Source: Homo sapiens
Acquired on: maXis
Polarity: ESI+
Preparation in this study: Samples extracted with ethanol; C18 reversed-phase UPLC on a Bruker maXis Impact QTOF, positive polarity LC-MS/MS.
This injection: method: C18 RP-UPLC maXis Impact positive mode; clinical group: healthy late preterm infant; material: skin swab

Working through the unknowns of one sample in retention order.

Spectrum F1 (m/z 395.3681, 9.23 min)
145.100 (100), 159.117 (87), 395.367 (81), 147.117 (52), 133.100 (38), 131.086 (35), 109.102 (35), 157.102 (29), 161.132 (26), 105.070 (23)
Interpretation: Ion C29H47+, likely [M+H-2H2O]+ of C29H50O2; structure open. Estimated probability 0.90.
Peak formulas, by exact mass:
- 395.367 precursor
- 161.132 C12H17+
- 159.117 C12H15+
- 157.102 C12H13+
- 147.117 C11H15+
- 145.100 C11H13+
- 133.100 C10H13+
- 131.086 C10H11+
- 109.102 C8H13+
- 105.070 C8H9+

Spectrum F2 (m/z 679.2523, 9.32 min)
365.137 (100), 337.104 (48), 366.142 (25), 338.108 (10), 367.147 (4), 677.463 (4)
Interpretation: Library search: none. Ranked ion formulas (unconfirmed): C40H39O10+, score 0.30.

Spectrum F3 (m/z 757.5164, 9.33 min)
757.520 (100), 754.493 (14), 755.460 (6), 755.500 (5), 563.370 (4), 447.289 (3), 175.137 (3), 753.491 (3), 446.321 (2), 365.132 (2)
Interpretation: Best ion formula, uncertain: C43H75NaO7P+. Another ion of the same compound would help confirm this.

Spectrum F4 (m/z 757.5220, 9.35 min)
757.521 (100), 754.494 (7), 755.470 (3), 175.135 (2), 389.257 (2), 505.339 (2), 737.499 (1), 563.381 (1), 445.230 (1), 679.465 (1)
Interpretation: Best ion formula, uncertain: C43H75NaO7P+. Another ion of the same compound would help confirm this.

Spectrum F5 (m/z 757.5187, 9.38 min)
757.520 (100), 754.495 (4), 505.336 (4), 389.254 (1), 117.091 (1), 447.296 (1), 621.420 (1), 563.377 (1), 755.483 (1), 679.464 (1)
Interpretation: Best ion formula, uncertain: C42H75N2NaO6P+. Another ion of the same compound would help confirm this. Estimated probability 0.69.
Peak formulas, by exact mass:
- 757.520 precursor
- 117.091 C6H13O2+

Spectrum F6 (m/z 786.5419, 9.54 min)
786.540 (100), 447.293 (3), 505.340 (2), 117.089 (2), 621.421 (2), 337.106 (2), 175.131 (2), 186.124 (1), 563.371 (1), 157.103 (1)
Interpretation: Probably PC O-36:6, C44H78NO7P, as [M+Na]+. Another ion of the same compound would help confirm this. Estimated probability 0.73.
Peak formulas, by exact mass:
- 786.540 precursor
- 621.421 C34H63NaO6P+ loss of C10H15NO
- 186.124 C11H17NNa+
- 175.131 C9H19O3+
- 157.103 C12H13+

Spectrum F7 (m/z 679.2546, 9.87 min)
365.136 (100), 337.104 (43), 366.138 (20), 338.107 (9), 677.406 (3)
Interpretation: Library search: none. Ranked ion formulas (unconfirmed): C40H39O10+, score 0.12.

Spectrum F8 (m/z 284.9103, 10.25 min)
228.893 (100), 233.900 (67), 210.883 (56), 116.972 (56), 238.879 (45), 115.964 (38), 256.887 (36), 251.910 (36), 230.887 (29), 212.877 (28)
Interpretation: Likely inorganic or metal-containing ion. Estimated probability 0.80.

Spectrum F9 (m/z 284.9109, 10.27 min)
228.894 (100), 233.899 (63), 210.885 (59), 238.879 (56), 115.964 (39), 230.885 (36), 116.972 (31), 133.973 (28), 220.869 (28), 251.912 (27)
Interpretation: Likely inorganic or metal-containing ion. Estimated probability 0.80.

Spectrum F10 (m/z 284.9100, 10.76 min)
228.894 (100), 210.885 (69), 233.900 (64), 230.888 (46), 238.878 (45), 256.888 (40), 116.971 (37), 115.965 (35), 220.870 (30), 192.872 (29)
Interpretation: Likely inorganic or metal-containing ion. Estimated probability 0.80.

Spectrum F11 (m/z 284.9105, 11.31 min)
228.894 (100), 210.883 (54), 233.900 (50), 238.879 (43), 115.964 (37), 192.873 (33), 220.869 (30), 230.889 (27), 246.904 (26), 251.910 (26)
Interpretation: Likely inorganic or metal-containing ion. Estimated probability 0.80.

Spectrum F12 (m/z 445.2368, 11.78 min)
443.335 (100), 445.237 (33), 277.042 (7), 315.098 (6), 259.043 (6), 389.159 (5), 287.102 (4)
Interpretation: Best ion formula, uncertain: C20H39NaO7P+. A better scan would help confirm this. Some main peaks are unassigned, so the spectrum may be mixed.

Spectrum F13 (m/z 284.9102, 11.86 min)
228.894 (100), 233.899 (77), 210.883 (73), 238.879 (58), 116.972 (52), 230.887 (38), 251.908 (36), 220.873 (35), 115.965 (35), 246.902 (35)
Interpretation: Likely inorganic or metal-containing ion. Estimated probability 0.80.

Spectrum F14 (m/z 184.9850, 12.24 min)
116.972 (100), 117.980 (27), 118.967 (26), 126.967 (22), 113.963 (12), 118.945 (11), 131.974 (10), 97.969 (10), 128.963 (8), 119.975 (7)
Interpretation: Likely inorganic or metal-containing ion. Estimated probability 0.80.

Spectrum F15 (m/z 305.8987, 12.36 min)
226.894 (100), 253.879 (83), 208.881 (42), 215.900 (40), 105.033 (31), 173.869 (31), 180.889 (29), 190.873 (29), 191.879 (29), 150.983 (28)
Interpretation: Likely inorganic or metal-containing ion. Estimated probability 0.80.

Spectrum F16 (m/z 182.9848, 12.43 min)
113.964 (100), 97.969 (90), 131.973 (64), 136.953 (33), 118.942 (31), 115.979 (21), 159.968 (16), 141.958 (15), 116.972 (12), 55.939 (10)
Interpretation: Likely inorganic or metal-containing ion. Estimated probability 0.80.

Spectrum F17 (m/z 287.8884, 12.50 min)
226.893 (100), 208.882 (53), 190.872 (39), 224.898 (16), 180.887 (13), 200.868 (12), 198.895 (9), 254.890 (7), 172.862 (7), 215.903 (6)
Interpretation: Likely inorganic or metal-containing ion. Estimated probability 0.80.
